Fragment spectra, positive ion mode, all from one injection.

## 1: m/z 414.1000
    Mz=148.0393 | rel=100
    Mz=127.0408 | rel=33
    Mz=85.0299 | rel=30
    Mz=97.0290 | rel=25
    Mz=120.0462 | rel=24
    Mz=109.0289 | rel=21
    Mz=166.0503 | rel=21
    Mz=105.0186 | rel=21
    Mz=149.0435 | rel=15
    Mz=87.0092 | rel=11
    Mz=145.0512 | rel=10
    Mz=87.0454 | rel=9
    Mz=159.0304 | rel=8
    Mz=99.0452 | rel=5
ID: By mass alone: 145.0512 C7H5N4+, 109.0289 C6H5O2+, 105.0186 C3H5O4+, 97.0290 C5H5O2+. No confident formula. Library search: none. RT 2.2 min.

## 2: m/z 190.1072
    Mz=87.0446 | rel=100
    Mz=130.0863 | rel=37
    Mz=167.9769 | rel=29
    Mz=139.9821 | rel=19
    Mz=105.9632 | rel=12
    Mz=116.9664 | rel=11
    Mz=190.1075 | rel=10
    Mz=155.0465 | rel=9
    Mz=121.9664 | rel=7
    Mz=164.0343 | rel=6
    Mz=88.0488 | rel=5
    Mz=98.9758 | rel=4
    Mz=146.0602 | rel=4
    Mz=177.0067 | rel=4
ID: Mass differences fit C2H4O2 to 130.0863. The ion is C8H16NO4+. Likely class: Carboxylic acids and derivatives. A better scan would help confirm this. RT 0.8 min.

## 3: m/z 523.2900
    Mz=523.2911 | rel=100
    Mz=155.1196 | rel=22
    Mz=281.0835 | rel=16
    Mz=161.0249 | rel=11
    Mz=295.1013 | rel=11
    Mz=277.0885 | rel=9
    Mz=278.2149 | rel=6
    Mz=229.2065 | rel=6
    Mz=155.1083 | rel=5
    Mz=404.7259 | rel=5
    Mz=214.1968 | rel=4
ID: The ion is C29H39N4O5+. A better scan would help confirm this. RT 2.3 min.

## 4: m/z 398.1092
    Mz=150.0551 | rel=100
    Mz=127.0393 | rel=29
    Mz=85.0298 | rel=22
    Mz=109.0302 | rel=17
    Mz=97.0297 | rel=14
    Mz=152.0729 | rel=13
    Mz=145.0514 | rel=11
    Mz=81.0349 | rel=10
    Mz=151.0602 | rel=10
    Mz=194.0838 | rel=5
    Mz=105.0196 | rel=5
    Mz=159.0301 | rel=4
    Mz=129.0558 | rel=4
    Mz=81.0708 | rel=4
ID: By mass alone: 145.0514 C7H5N4+, 127.0393 C6H7O3+. No confident formula. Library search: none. RT 1.8 min.

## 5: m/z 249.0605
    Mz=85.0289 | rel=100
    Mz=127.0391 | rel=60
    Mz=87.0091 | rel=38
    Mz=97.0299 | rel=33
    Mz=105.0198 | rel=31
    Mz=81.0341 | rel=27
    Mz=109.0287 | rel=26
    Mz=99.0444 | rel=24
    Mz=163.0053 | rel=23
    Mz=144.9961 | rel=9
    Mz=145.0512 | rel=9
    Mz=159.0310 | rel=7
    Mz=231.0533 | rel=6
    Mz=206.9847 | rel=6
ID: Mass differences fit C6H10O5 to 87.0091. Best ion formula, uncertain: C9H13O8+. This spectrum alone may not be enough to confirm it. RT 0.8 min.
Possible structures for C9H14O9 [M+H-H2O]+ (probability): O=C(O)CC(=O)OCC1OC(O)C(O)C(O)C1O, p=0.39 | not listed, p=0.61

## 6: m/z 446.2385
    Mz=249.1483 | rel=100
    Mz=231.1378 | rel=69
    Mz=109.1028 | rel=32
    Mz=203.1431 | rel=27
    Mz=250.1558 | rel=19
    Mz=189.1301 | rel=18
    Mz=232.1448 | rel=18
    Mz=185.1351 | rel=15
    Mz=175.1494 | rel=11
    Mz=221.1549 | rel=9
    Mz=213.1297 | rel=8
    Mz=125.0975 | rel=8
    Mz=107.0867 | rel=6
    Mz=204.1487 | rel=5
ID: Ion C21H36NO9+, likely [M+NH4]+ of C21H32O9; structure open. A better scan would help confirm this. RT 2.6 min.

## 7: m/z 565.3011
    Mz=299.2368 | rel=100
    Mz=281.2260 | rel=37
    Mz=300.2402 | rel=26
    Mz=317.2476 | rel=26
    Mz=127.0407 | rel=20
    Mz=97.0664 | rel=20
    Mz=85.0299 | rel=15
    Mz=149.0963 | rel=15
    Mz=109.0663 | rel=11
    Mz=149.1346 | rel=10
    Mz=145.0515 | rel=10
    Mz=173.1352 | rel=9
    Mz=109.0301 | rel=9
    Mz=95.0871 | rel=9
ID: The ion is C30H45O10+. A better scan would help confirm this. RT 4.0 min.

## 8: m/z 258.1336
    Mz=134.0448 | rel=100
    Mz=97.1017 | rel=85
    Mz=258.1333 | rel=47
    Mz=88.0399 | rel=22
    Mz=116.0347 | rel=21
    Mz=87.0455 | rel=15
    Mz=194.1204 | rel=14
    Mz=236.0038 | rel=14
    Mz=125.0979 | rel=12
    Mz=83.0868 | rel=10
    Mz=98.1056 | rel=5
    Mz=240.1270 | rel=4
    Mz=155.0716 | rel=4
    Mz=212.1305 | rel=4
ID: Best ion formula, uncertain: C12H20NO5+. Another ion of the same compound would help confirm this. RT 2.8 min.

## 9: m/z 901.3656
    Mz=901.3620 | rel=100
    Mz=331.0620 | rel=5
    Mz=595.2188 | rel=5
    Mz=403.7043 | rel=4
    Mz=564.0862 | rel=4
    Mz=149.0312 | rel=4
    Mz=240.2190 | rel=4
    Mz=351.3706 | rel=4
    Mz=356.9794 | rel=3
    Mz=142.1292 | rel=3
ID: Best ion formula, uncertain: C48H54N4NaO12+. Another ion of the same compound would help confirm this. RT 3.5 min.

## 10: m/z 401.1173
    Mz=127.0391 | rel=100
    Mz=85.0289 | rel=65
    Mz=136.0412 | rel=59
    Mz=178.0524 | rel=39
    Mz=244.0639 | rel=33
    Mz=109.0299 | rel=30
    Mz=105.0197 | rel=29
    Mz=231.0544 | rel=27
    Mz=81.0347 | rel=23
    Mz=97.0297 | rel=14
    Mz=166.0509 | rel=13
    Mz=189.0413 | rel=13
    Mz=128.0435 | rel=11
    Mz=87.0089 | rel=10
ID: By mass alone: 127.0391 C6H7O3+, 85.0289 C4H5O2+. No confident formula. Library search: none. RT 2.4 min.

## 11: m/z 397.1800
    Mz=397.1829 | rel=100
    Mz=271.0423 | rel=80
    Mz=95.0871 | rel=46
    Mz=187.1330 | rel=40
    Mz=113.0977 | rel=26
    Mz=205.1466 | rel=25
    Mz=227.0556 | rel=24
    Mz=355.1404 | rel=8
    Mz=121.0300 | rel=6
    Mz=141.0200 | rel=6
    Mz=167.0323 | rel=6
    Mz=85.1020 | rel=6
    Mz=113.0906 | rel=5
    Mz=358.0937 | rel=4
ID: By mass alone: 85.1020 C6H13+. No confident formula. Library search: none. RT 2.9 min.

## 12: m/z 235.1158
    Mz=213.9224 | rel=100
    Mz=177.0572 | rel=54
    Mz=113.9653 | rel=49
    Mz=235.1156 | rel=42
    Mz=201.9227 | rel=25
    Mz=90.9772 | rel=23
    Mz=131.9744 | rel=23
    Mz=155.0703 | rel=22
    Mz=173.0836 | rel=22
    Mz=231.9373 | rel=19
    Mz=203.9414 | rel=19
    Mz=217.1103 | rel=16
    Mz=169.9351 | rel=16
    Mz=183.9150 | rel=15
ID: Best ion formula, uncertain: C13H16NO3+. What was isolated is the M+1 isotope of that ion. RT 1.4 min.

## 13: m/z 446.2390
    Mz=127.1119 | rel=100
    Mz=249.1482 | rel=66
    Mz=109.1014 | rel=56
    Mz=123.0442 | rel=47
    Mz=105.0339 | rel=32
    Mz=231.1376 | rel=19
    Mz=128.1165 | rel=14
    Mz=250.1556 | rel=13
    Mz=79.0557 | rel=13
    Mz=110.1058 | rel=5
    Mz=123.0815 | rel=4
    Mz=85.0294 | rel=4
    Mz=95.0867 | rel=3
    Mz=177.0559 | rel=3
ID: Best ion formula, uncertain: C21H36NO9+. Another ion of the same compound would help confirm this. RT 3.0 min.

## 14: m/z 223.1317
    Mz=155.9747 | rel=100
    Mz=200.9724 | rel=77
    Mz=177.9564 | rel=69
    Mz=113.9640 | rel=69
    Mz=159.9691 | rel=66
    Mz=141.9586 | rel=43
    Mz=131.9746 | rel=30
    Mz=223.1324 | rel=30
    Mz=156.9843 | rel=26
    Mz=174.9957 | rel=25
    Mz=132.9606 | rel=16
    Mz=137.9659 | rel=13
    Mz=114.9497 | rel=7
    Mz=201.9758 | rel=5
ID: Likely inorganic or metal-containing ion. RT 3.7 min.

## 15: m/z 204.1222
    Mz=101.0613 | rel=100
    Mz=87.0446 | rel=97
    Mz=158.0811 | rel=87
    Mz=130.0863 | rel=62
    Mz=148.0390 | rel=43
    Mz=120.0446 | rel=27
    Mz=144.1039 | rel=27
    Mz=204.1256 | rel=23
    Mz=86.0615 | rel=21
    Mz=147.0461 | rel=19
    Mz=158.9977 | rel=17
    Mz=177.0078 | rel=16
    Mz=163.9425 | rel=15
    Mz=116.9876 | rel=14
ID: Mass differences fit C2H6O to 158.0811. The ion is C9H18NO4+. A better scan would help confirm this. RT 1.6 min.

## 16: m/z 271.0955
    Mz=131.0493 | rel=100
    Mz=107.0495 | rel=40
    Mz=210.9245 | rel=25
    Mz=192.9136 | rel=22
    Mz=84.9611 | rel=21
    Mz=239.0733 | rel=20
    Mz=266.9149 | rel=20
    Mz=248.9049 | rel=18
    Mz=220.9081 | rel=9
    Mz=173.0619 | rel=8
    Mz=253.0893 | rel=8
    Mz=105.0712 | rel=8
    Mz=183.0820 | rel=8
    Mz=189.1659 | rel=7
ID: By mass alone: 107.0495 C7H7O+. No confident formula. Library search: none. RT 3.5 min.

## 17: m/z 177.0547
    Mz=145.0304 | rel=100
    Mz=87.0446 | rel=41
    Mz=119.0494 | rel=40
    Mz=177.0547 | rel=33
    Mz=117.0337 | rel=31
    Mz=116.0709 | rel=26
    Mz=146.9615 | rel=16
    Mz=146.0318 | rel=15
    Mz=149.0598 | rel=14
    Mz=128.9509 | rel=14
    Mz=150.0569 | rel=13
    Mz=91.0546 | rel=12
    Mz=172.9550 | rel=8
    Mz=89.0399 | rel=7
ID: Mass differences fit CO to 149.0598, C2H4O2 to 117.0337, C3H2O3 to 91.0546. Ion C10H9O3+, likely [M+H]+ of C10H8O3; structure open. Much of the strong signal is not assigned to this ion. RT 2.7 min.

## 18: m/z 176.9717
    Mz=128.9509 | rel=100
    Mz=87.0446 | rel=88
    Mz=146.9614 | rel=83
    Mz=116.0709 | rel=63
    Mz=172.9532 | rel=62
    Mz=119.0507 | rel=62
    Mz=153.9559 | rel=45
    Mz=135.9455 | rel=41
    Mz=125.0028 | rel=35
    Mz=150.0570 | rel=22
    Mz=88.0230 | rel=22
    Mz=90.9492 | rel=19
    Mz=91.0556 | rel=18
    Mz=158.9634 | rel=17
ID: Mass differences fit CH2O to 146.9614. No confident formula. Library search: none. RT 1.2 min.

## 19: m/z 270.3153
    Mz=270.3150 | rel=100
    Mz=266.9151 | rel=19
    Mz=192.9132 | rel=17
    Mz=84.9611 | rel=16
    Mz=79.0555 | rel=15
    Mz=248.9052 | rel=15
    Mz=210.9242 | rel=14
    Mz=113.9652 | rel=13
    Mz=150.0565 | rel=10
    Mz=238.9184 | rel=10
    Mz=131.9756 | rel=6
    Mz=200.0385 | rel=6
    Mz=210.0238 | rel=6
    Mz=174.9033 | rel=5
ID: Best ion formula, uncertain: C18H40N+. RT 1.3 min.

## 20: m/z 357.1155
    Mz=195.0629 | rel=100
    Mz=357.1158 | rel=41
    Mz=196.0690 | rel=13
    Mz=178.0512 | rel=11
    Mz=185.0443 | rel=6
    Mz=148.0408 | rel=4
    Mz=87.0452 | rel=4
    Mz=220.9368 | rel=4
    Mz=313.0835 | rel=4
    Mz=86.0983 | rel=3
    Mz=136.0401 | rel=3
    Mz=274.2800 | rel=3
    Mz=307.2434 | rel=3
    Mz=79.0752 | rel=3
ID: Mass differences fit C6H10O5 to 195.0629. Best ion formula, uncertain: C14H22NaO9+. Another ion of the same compound would help confirm this. RT 2.3 min.

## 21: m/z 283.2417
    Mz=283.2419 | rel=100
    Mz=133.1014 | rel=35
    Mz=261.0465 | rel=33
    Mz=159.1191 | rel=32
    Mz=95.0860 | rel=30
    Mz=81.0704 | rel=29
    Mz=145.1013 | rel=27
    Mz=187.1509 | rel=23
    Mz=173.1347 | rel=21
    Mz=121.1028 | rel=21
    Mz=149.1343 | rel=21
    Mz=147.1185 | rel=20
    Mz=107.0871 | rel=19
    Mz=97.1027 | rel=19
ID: The ion is C21H31+. Another ion of the same compound would help confirm this. Much of the strong signal is not assigned to this ion. RT 2.9 min.

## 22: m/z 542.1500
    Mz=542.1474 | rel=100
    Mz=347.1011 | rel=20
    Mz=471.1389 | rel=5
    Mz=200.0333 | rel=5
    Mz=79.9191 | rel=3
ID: Best ion formula, uncertain: C21H29NNaO14+. Another ion of the same compound would help confirm this. RT 1.8 min.

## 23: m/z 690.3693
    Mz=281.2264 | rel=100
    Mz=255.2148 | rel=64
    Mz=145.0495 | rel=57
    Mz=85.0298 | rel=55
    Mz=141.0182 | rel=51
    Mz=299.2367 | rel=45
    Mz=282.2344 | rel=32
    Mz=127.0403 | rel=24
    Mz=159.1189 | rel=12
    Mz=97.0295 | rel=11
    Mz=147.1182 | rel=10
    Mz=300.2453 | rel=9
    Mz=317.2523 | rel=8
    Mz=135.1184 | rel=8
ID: Ion C33H56NO14+, likely [M+NH4]+ of C33H52O14; structure open. Likely class: Steroids and steroid derivatives. RT 2.9 min.

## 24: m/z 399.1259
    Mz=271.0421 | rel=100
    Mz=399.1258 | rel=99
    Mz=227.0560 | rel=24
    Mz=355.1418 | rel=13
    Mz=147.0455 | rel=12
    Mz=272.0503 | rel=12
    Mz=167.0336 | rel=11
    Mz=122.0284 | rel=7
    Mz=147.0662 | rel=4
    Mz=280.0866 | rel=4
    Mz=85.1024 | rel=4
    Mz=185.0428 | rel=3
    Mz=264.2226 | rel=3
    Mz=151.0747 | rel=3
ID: Best ion formula, uncertain: C16H24NaO10+. RT 2.9 min.

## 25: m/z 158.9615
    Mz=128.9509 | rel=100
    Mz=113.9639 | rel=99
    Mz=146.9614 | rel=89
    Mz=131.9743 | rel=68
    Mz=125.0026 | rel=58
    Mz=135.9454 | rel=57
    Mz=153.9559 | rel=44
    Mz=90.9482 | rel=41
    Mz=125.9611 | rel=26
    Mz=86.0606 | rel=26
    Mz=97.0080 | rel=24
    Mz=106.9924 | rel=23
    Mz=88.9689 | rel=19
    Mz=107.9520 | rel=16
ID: Likely inorganic or metal-containing ion. RT 3.0 min.

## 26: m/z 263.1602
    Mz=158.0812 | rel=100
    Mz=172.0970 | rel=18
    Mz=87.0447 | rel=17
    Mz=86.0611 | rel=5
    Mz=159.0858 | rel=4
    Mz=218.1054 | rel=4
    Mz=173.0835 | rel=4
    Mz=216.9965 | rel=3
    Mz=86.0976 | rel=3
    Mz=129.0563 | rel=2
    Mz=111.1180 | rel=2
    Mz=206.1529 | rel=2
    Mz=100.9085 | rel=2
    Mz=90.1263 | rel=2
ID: Mass differences fit C3H9NO2 to 172.0970. Best ion formula, uncertain: C11H23N2O5+. RT 1.3 min.
Possible structures (probability): NCCOCCOCCNC(=O)CCCC(=O)O as [M+H]+, p=0.06 | 2-(butanoylamino)-5-ethoxy-5-oxopentanoic acid, CCCC(=O)NC(CCC(=O)OCC)C(=O)O as [M+NH4]+, p=0.06 | not listed, p=0.88

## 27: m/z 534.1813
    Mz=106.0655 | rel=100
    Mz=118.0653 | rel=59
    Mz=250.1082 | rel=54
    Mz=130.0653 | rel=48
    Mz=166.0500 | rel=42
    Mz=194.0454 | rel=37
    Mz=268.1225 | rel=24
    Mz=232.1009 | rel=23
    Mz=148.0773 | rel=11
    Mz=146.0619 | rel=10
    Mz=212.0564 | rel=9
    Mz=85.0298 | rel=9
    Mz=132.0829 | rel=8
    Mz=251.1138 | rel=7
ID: By mass alone: 130.0653 C9H8N+, 118.0653 C8H8N+, 106.0655 C7H8N+. No confident formula. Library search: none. RT 1.9 min.

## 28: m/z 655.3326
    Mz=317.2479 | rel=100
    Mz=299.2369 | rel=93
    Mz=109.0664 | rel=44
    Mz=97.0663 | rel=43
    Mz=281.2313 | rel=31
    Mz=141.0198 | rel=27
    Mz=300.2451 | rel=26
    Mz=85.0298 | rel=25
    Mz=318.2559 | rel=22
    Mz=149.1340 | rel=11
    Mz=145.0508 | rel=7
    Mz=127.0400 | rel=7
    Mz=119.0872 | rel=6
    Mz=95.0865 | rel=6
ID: Best ion formula, uncertain: C33H51O13+. Another ion of the same compound would help confirm this. RT 3.5 min.

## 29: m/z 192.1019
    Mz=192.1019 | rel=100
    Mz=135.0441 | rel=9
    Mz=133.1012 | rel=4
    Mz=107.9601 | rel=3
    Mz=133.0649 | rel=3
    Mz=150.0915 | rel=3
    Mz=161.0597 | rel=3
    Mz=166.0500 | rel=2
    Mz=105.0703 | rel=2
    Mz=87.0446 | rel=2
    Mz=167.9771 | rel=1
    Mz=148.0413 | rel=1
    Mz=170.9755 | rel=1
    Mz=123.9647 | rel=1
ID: Mass differences fit CH5N to 161.0597, C2H2O to 150.0915. The ion is C11H14NO2+. A better scan would help confirm this. RT 1.8 min.

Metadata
Source: Zea mays
MS platform: Q-Exactive
Method: Q-Exactive LC-MS/MS
Title: 3D-Maize I
Tags: Maize, Metabolomics, LC-MS/MS
